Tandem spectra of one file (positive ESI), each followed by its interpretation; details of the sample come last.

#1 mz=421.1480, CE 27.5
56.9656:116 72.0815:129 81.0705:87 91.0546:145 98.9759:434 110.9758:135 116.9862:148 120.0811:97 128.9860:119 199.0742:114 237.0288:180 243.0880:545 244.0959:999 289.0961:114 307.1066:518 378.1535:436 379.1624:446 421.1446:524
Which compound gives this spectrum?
Fragments with one fitting formula: 120.0811 C8H10N+, 91.0546 C7H7+, 81.0705 C6H9+. No formula scored well. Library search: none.

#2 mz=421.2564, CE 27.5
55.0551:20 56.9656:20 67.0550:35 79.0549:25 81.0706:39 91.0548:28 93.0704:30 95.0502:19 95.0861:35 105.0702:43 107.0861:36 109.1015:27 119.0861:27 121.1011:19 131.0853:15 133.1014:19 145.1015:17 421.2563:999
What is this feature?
Fragments with one fitting formula: 145.1015 C11H13+, 133.1014 C10H13+, 131.0853 C10H11+, 121.1011 C9H13+, 119.0861 C9H11+, 109.1015 C8H13+, 107.0861 C8H11+, 105.0702 C8H9+, 95.0861 C7H11+, 93.0704 C7H9+, 91.0548 C7H7+. Often a marker: 91.0548 (benzyl or tropylium); isomers are possible. No formula scored well. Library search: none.

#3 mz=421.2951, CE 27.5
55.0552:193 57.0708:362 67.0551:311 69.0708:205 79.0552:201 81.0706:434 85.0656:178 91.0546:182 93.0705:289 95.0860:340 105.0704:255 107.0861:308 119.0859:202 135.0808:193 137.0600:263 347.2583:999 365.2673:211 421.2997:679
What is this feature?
Fragments with one fitting formula: 137.0600 C8H9O2+, 135.0808 C9H11O+, 119.0859 C9H11+, 107.0861 C8H11+, 105.0704 C8H9+, 95.0860 C7H11+, 93.0705 C7H9+, 91.0546 C7H7+. Often a marker: 91.0546 (benzyl or tropylium); isomers are possible. No formula scored well. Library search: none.

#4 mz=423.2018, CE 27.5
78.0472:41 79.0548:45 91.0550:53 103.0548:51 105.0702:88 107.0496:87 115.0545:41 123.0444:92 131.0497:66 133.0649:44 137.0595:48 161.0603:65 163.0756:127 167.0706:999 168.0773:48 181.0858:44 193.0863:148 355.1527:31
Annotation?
Tentatively 5,5'-Dimethoxysecoisolariciresinol, COc1cc(CC(CO)C(CO)Cc2cc(OC)c(O)c(OC)c2)cc(OC)c1O (C22H30O8, [M+H]+). Likely class: Dibenzylbutane lignans. Confidence 0.54.
Candidates for C22H30O8 [M+H]+, with the chance of each: 5,5'-Dimethoxysecoisolariciresinol, COc1cc(CC(CO)C(CO)Cc2cc(OC)c(O)c(OC)c2)cc(OC)c1O: 54% | COc1cc(CC(O)C(O)CC(O)CCc2cc(OC)c(O)c(OC)c2)ccc1O: 4% | not listed: 42%
Assigned peaks: 79.0548 = C6H7+ | 91.0550 = C7H7+ | 103.0548 = C8H7+ | 105.0702 = C8H9+ | 107.0496 = C7H7O+ | 115.0545 = C9H7+ | 123.0444 = C7H7O2+ | 131.0497 = C9H7O+ | 133.0649 = C9H9O+ | 137.0595 = C8H9O2+ | 161.0603 = C10H9O2+ | 163.0756 = C10H11O2+ | 167.0706 = C9H11O3+ | 181.0858 = C10H13O3+ | 193.0863 = C11H13O3+

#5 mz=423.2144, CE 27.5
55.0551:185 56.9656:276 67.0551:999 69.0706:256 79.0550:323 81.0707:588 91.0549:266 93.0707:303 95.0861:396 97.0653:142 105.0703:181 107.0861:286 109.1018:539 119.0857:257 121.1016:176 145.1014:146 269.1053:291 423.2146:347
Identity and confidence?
Fragments with one fitting formula: 145.1014 C11H13+, 121.1016 C9H13+, 119.0857 C9H11+, 109.1018 C8H13+, 107.0861 C8H11+, 105.0703 C8H9+, 97.0653 C6H9O+, 95.0861 C7H11+. No formula scored well. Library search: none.

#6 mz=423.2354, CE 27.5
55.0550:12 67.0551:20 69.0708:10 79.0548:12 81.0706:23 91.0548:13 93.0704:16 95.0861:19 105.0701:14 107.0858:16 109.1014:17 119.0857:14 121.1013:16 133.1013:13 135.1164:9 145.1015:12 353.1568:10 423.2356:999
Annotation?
Likely formula C21H36O7 ([M+Na]+, ion C21H36NaO7+). Confidence 0.73.
Assigned peaks: 55.0550 = C4H7+ | 67.0551 = C5H7+ | 69.0708 = C5H9+ | 79.0548 = C6H7+ | 81.0706 = C6H9+ | 91.0548 = C7H7+ | 93.0704 = C7H9+ | 95.0861 = C7H11+ | 105.0701 = C8H9+ | 107.0858 = C8H11+ | 109.1014 = C8H13+ | 119.0857 = C9H11+ | 121.1013 = C9H13+ | 133.1013 = C10H13+ | 135.1164 = C10H15+ | 145.1015 = C11H13+ | 353.1568 = C16H26NaO7+ (loss of C5H10) | 423.2356 = C21H36NaO7+ precursor

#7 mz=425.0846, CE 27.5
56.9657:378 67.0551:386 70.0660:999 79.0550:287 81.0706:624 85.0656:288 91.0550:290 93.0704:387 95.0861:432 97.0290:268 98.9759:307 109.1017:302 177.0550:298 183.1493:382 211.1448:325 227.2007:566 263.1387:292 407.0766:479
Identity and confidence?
Fragments with one fitting formula: 109.1017 C8H13+, 97.0290 C5H5O2+, 95.0861 C7H11+, 93.0704 C7H9+. No formula scored well. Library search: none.

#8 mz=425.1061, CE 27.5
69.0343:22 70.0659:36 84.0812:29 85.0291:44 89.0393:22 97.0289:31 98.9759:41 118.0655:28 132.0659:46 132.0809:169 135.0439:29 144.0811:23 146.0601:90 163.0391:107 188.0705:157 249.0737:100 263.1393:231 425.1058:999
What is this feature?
Neutral losses: C6H8O6 to 249.0737. Fragments with one fitting formula: 146.0601 C9H8NO+, 144.0811 C10H10N+, 132.0809 C9H10N+, 132.0659 C5H10NO3+, 118.0655 C8H8N+, 97.0289 C5H5O2+, 84.0812 C5H10N+. No formula scored well. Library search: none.

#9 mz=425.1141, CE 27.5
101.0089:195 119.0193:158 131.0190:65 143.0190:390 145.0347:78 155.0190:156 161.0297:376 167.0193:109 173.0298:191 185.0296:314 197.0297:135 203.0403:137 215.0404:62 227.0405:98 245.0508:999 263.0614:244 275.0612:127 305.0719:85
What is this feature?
Neutral losses: C6H10O5 to 263.0614, C6H12O6 to 245.0508, C12H20O10 to 101.0089. No formula scored well. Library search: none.

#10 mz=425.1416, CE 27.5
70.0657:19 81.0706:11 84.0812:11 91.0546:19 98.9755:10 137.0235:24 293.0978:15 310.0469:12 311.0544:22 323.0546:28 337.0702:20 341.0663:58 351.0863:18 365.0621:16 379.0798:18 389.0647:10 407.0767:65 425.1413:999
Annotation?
Fragments with one fitting formula: 91.0546 C7H7+, 84.0812 C5H10N+, 70.0657 C4H8N+. Often a marker: 91.0546 (benzyl or tropylium), 84.0812 (lysine or pipecolate immonium), 70.0657 (proline immonium); isomers are possible. No formula scored well. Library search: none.

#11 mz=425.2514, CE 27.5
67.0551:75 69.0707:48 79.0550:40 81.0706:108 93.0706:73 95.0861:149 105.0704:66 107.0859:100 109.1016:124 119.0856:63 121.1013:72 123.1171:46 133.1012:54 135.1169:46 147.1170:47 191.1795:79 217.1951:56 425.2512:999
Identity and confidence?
Fragments with one fitting formula: 147.1170 C11H15+, 135.1169 C10H15+, 133.1012 C10H13+, 123.1171 C9H15+, 121.1013 C9H13+, 119.0856 C9H11+, 109.1016 C8H13+, 107.0859 C8H11+, 105.0704 C8H9+, 95.0861 C7H11+. No formula scored well. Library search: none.

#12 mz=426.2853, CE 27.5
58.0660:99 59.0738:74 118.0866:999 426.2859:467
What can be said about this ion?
Tentative composition C23H40NO6+. Confidence 0.83.
Assigned peaks: 58.0660 = C3H8N+ | 118.0866 = C5H12NO2+ | 426.2859 = C23H40NO6+ precursor

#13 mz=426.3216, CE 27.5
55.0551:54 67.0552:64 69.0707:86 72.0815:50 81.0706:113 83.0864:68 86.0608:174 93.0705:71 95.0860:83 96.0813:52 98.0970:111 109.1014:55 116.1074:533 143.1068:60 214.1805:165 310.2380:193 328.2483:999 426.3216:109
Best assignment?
Tentative composition C24H44NO5+. Confidence 0.70.
Assigned peaks: 55.0551 = C4H7+ | 67.0552 = C5H7+ | 69.0707 = C5H9+ | 72.0815 = C4H10N+ | 81.0706 = C6H9+ | 83.0864 = C6H11+ | 86.0608 = C4H8NO+ | 93.0705 = C7H9+ | 95.0860 = C7H11+ | 96.0813 = C6H10N+ | 98.0970 = C6H12N+ | 109.1014 = C8H13+ | 116.1074 = C6H14NO+ | 143.1068 = C8H15O2+ | 214.1805 = C12H24NO2+ | 310.2380 = C18H32NO3+ | 328.2483 = C18H34NO4+ (loss of C6H10O) | 426.3216 = C24H44NO5+ precursor

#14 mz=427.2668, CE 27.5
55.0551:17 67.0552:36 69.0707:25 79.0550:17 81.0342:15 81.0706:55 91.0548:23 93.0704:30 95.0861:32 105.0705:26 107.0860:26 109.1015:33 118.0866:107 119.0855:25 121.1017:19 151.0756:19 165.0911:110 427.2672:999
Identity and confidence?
Fragments with one fitting formula: 151.0756 C9H11O2+, 121.1017 C9H13+, 119.0855 C9H11+, 118.0866 C5H12NO2+, 109.1015 C8H13+, 107.0860 C8H11+, 105.0705 C8H9+, 95.0861 C7H11+, 93.0704 C7H9+, 91.0548 C7H7+. Often a marker: 91.0548 (benzyl or tropylium); isomers are possible. No formula scored well. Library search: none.

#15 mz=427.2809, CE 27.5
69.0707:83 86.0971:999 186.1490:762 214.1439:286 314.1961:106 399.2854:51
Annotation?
Likely formula C22H38N2O6 ([M+H]+, ion C22H39N2O6+). Likely class: Peptidomimetics. Confidence 0.84.
Candidates for C22H38N2O6 [M+H]+, with the chance of each: Angolide, CCC(C)C1N=C(O)C(C(C)C)OC(=O)C(C(C)CC)N=C(O)C(C(C)C)OC1=O: 43% | CC(C)C1OC(=O)C(C(C)C)N(C)C(=O)C(C(C)C)OC(=O)C(C(C)C)N(C)C1=O: 16% | not listed: 41%
Assigned peaks: 69.0707 = C5H9+ | 86.0971 = C5H12N+ | 186.1490 = C10H20NO2+ | 214.1439 = C11H20NO3+ | 314.1961 = C16H28NO5+ | 399.2854 = C21H39N2O5+ (loss of CO)

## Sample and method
Organism listed for the study: Phyllostachys edulis
Instrument: Q Exactive
Dataset: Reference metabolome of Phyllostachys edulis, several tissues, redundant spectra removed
